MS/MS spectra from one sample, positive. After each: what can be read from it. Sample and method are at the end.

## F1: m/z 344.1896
139.021	10	C7H7OS+
155.144	22	C10H19O+
222.186	36	C14H24NO+
223.171	14	C14H23O2+
239.148	67	C14H23OS+
240.198	12	C14H26NO2+
258.151	14	C16H20NO2+
326.180	25	C17H28NO3S+
327.166	13
344.191	100	precursor
C17H30NO4S+; most likely C17H29NO4S as [M+H]+. No structure assigned. Estimated probability 0.78. Observed at 5.6 min.

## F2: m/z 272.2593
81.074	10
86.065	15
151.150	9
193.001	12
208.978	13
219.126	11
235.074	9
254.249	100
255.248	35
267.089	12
The ion is C16H34NO2+. Observed at 6.2 min.

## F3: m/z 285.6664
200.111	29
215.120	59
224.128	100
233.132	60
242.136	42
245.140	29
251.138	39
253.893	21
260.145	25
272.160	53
No confident formula. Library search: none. Observed at 5.2 min.

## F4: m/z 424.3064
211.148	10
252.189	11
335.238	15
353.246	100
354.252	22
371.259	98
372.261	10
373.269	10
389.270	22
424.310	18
The ion is C24H42NO5+. This scan alone may not settle the call. Observed at 5.5 min.

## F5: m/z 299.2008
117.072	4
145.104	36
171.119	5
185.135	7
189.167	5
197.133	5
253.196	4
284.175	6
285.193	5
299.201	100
Ion formula probably C20H27O2+. Observed at 6.1 min.

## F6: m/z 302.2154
81.072	29
83.088	25
95.089	25
147.117	20	C11H15+
165.164	65	C12H21+
189.164	46	C14H21+
207.175	54	C14H23O+
285.188	100	C16H29O2S+
286.190	51
302.217	52	precursor
Ion formula probably C16H32NO2S+. This scan alone may not settle the call. Estimated probability 0.80. Observed at 6.0 min.

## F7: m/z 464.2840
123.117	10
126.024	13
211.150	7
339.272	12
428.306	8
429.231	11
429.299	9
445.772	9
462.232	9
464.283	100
Ion formula probably C26H42NO4S+. This scan alone may not settle the call. Observed at 5.5 min.

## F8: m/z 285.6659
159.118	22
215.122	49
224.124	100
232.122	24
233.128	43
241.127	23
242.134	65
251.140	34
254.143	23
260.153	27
No confident formula. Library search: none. Observed at 5.2 min.

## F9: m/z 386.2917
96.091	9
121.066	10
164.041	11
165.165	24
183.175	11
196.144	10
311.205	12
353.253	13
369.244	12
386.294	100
Ion formula probably C21H40NO5+. This scan alone may not settle the call. Observed at 6.0 min.

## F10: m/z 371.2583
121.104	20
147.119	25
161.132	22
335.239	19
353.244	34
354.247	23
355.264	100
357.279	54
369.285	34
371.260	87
The ion is C24H35O3+. Observed at 6.2 min.

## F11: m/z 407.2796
159.117	8	C12H15+
353.248	58	C24H33O2+
354.252	11
355.263	31
356.267	7
371.258	100	C24H35O3+
372.261	21
373.274	27
389.269	18	C24H37O4+
407.279	6	precursor
[M+H]+ of C24H38O5; a weak lead is 3-Dehydrocholic acid, CC(CCC(=O)O)C1CCC2C3C(O)CC4CC(=O)CCC4(C)C3CC(O)C12C or something close to it. Estimated probability 0.51. Observed at 5.6 min.
Ranked candidates for C24H38O5 [M+H]+: 3-Dehydrocholic acid, CC(CCC(=O)O)C1CCC2C3C(O)CC4CC(=O)CCC4(C)C3CC(O)C12C 24%; other 76%

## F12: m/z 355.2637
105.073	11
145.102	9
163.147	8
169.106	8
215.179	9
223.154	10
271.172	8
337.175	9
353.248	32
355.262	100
Fragments with one fitting formula: 145.102 C11H13+. No confident formula. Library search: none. Observed at 5.5 min.

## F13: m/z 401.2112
145.063	33
162.024	14
222.187	86	C14H24NO+
223.169	22
280.173	60	C16H26NOS+
308.169	100	C17H26NO2S+
309.172	15
383.199	57
384.201	15
401.210	86	precursor
C19H33N2O5S+; most likely C19H32N2O5S as [M+H]+. No structure assigned. Estimated probability 0.80. Observed at 5.5 min.

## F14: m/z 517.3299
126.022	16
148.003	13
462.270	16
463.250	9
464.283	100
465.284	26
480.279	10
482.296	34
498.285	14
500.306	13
The ion is C26H49N2O6S+. Observed at 5.2 min.

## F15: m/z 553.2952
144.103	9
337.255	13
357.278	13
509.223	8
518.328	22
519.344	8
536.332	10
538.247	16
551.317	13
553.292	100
Fragments with one fitting formula: 144.103 C7H14NO2+. No confident formula. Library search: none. Observed at 5.5 min.

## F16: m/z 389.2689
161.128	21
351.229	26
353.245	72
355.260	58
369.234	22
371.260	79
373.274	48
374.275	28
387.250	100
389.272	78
Ion formula probably C24H37O4+. Observed at 5.0 min.

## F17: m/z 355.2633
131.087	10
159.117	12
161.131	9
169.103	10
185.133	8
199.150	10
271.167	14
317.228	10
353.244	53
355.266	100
Ion formula probably C24H35O2+. Observed at 5.4 min.

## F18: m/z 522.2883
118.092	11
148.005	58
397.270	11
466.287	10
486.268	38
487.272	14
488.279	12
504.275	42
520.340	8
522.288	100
The ion is C26H45NNaO6S+. Observed at 5.5 min.

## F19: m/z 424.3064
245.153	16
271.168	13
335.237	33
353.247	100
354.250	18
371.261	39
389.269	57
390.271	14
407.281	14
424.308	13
The ion is C24H42NO5+. Observed at 5.3 min.

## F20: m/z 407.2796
133.102	12	C10H13+
159.118	9	C12H15+
189.165	15	C14H21+
335.236	25
353.247	100
354.250	12
371.258	100	C24H35O3+
372.263	28
389.270	57	C24H37O4+
390.270	17
The ion is C24H39O5+. This scan alone may not settle the call. Estimated probability 0.97. Observed at 6.1 min.

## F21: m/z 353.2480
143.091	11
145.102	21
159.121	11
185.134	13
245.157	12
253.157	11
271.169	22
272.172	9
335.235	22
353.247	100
Fragments with one fitting formula: 145.102 C11H13+. No confident formula. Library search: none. Observed at 5.4 min.

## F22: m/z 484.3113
121.103	8
126.024	29
162.113	24	C7H16NO3+
185.135	8
413.296	15
466.300	100	C26H44NO4S+
467.299	24
481.292	9
482.295	15
482.338	9
[M+H]+ of C26H45NO5S; a weak lead is Taurolithocholic acid, CC(CCC(=O)NCCS(=O)(=O)O)C1CCC2C3CCC4CC(O)CCC4(C)C3CCC12C or something close to it. Estimated probability 0.56. Observed at 6.2 min.
Ranked candidates for C26H45NO5S [M+H]+: Taurolithocholic acid, CC(CCC(=O)NCCS(=O)(=O)O)C1CCC2C3CCC4CC(O)CCC4(C)C3CCC12C 36%; other 64%

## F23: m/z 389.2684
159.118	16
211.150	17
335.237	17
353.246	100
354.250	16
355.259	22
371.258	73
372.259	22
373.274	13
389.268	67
The ion is C24H37O4+. This scan alone may not settle the call. Observed at 6.1 min.

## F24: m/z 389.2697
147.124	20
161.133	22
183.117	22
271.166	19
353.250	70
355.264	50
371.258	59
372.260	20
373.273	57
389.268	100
Losses from the precursor: 2 H2O to 353.250. Fragments with one fitting formula: 161.133 C12H17+. No confident formula. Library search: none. Observed at 5.0 min.

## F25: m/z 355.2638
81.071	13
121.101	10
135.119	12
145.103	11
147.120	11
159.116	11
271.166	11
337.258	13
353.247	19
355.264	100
Ion formula probably C24H35O2+. Observed at 5.4 min.

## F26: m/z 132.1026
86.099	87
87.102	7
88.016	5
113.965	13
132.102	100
Ion formula probably C6H14NO2+. This scan alone may not settle the call. Observed at 5.6 min.

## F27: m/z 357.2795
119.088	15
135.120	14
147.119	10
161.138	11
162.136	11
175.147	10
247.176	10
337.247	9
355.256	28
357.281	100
Ion formula probably C24H37O2+. Observed at 5.0 min.

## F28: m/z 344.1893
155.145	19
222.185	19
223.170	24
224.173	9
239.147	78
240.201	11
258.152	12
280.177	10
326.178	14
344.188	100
Ranked ion formulas (unconfirmed): C17H30NO4S+ (score 0.33, explains 35%). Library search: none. Observed at 5.6 min.

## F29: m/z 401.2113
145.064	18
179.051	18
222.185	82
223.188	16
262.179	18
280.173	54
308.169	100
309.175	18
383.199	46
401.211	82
C19H33N2O5S+; most likely C19H32N2O5S as [M+H]+. No structure assigned. Observed at 5.5 min.

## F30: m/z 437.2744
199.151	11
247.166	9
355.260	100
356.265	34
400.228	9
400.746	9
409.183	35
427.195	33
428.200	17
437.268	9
No confident formula. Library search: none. Observed at 5.8 min.

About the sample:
Sample origin: Mus musculus
Mass spectrometer: maXis
Extract: ethanol-water (9:1)
Genotype: Cd8a knockout
Health: SI, NASH, obese, CD8KO
Method: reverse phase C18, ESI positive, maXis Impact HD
Antibiotics: none
Treatment: high-fat diet
Strain: C57Bl/6
Material: feces
Time: 11 months
Dataset: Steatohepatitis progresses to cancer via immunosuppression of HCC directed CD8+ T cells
